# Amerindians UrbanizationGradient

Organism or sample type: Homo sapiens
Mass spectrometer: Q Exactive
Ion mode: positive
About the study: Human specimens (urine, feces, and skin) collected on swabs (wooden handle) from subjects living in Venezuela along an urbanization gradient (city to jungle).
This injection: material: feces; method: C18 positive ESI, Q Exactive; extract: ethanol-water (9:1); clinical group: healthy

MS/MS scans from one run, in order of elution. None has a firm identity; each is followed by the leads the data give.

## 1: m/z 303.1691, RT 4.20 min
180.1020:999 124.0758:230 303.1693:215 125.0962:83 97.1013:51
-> Best ion formula, uncertain: C17H23N2O3+.
Peak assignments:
- 97.1013 = C7H13+
- 124.0758 = C7H10NO+ loss of C10H13NO2
- 125.0962 = C8H13O+ loss of C9H10N2O2
- 180.1020 = C10H14NO2+ loss of C7H9NO
- 303.1693 = C17H23N2O3+ (precursor)

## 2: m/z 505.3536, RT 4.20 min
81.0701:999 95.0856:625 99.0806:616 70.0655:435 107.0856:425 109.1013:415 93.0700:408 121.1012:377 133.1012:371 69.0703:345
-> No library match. No confident formula. Fragments with one fitting formula: 109.1013 C8H13+, 107.0856 C8H11+, 95.0856 C7H11+, 93.0700 C7H9+, 81.0701 C6H9+, 70.0655 C4H8N+, 69.0703 C5H9+. Possible markers: 70.0655 (proline immonium).

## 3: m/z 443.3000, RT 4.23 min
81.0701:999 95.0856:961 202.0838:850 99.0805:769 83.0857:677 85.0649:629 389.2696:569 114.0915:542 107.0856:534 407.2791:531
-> Best ion formula, uncertain: C24H43O7+. A better scan would help confirm this.
Peak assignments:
- 81.0701 = C6H9+
- 83.0857 = C6H11+
- 85.0649 = C5H9O+
- 95.0856 = C7H11+
- 99.0805 = C6H11O+
- 107.0856 = C8H11+
- 389.2696 = C24H37O4+ loss of 3 H2O
- 407.2791 = C24H39O5+ loss of 2 H2O
